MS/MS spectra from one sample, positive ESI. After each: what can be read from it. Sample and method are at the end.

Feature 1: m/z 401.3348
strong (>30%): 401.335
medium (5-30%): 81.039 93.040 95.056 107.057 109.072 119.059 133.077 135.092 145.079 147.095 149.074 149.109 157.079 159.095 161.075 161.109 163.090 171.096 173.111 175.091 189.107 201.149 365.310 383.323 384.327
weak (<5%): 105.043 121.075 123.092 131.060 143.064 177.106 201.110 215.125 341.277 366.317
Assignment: Mass differences fit H2O to 383.323. Low-mass fragments fit 135.092 C8H11N2+, 131.060 C8H7N2+. No confident formula. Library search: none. Eluted at 396 s.

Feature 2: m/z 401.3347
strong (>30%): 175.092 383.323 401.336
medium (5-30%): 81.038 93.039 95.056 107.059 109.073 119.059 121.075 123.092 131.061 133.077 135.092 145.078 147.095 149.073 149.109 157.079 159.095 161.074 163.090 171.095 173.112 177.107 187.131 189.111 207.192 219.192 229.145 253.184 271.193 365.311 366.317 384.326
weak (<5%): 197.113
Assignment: Mass differences fit H2O to 383.323. Low-mass fragments fit 135.092 C8H11N2+, 131.061 C8H7N2+, 123.092 C7H11N2+. No confident formula. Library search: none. Eluted at 400 s.

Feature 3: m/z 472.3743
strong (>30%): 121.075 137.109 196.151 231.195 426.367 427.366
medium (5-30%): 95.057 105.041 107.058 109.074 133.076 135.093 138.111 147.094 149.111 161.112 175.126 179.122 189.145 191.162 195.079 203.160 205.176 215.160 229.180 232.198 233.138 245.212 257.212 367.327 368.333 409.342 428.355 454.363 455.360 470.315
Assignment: Mass differences fit H2O to 454.363, CH2O2 to 426.367. Low-mass fragments fit 133.076 C8H9N2+. No confident formula. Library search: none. Eluted at 378 s.

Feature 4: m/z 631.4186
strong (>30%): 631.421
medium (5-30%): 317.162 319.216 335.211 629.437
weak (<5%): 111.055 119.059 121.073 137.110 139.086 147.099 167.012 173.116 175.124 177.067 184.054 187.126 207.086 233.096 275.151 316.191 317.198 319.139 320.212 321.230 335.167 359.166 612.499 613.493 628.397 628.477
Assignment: Ion formula probably C35H60NaO8+. This scan alone may not settle the call. Eluted at 372 s.

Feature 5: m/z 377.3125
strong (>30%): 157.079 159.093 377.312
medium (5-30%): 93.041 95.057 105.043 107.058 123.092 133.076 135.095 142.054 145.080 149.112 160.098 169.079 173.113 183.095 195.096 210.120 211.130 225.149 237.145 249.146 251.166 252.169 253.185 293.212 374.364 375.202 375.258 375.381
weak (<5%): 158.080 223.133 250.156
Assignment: Low-mass fragments fit 133.076 C8H9N2+, 123.092 C7H11N2+. No confident formula. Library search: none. Eluted at 397 s.

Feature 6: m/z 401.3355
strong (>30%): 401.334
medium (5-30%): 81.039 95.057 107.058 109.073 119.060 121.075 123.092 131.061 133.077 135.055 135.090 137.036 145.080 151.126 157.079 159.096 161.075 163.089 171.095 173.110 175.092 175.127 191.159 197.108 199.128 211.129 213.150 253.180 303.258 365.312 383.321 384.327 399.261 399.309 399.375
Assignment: Low-mass fragments fit 131.061 C8H7N2+, 123.092 C7H11N2+, 119.060 C7H7N2+. No confident formula. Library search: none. Eluted at 401 s.

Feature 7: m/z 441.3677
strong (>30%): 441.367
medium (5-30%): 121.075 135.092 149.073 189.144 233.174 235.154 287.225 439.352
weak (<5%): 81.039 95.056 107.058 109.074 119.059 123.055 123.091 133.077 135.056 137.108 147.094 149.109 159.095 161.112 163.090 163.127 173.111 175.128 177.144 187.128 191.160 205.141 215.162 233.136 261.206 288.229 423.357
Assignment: Mass differences fit H2O to 423.357. Low-mass fragments fit 123.091 C7H11N2+, 123.055 C6H7N2O+. No confident formula. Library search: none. Eluted at 399 s.

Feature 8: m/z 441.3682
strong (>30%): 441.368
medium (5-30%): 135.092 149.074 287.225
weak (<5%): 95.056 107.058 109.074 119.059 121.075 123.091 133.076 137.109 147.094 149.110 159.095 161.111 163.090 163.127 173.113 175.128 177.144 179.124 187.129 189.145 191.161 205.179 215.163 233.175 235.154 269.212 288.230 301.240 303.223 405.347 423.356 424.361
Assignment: Mass differences fit H2O to 423.356, 2 H2O to 405.347. Low-mass fragments fit 135.092 C8H11N2+, 133.076 C8H9N2+, 123.091 C7H11N2+. No confident formula. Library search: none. Eluted at 396 s.

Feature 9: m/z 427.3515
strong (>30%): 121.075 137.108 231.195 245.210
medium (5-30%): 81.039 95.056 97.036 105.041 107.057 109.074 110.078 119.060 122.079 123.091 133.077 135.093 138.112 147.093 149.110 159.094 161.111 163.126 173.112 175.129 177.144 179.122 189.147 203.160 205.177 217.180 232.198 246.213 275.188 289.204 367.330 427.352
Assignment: Mass differences fit C2H4O2 to 367.330. Low-mass fragments fit 119.060 C7H7N2+. No confident formula. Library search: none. Eluted at 387 s.

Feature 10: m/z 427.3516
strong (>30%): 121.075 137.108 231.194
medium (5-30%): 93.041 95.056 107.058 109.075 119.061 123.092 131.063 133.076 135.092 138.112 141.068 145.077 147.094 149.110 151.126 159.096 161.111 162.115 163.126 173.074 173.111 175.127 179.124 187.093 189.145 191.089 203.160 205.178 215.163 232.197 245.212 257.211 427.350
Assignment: Low-mass fragments fit 133.076 C8H9N2+, 123.092 C7H11N2+, 119.061 C7H7N2+. No confident formula. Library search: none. Eluted at 384 s.

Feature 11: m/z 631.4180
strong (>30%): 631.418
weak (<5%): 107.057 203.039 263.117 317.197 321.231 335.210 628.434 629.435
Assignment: Ion formula probably C35H60NaO8+. This scan alone may not settle the call. Eluted at 367 s.

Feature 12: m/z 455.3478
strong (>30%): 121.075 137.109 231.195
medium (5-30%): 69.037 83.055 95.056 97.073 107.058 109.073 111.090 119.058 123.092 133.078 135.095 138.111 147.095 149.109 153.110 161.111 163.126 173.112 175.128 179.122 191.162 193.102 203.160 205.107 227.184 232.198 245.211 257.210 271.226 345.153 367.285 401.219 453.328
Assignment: Low-mass fragments fit 123.092 C7H11N2+. No confident formula. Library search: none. Eluted at 386 s.

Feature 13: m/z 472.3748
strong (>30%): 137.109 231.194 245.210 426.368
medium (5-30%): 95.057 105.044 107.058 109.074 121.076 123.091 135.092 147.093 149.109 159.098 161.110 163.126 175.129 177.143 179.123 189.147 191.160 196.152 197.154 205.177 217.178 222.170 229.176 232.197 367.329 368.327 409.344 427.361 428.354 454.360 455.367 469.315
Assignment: Mass differences fit CH2O2 to 426.368. Low-mass fragments fit 135.092 C8H11N2+, 121.076 C7H9N2+. No confident formula. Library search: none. Eluted at 376 s.

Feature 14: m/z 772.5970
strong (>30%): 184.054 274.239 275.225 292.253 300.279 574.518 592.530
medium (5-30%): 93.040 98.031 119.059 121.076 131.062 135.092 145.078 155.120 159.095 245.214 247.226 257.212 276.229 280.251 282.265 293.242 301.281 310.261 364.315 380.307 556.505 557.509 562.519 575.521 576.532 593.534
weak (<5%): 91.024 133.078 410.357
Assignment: Low-mass fragments fit 135.092 C8H11N2+, 121.076 C7H9N2+. No confident formula. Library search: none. Eluted at 403 s.

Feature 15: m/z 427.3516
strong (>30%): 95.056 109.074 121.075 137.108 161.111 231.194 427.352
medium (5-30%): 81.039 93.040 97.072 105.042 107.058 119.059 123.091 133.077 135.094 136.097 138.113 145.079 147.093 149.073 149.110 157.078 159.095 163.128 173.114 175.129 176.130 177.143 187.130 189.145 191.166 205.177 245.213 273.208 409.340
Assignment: Mass differences fit H2O to 409.340. No confident formula. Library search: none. Eluted at 389 s.

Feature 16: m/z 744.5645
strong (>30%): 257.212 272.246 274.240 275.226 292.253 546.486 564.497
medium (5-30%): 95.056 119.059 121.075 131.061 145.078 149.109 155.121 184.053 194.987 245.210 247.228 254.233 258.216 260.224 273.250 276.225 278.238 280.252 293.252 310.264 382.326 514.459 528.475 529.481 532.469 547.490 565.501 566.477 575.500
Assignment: Ion formula probably C41H78NO10+. Eluted at 381 s.

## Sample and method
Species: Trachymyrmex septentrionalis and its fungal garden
MS platform: impact HD
Study design: Extracts of Trachymyrmex septentrionalis fungus gardens were collected on sampling trips in New Jersey (2017) and North Carolina (2019) and profiled by LC-MS/MS. The design is observational, comparing sampling region and garden chamber, with blanks, QC and standards included.
Extract: dichloromethane:methanol 2:1
Latitude and longitude as deposited: 39.87 N, 74.53 W
Material: fungus garden
Project: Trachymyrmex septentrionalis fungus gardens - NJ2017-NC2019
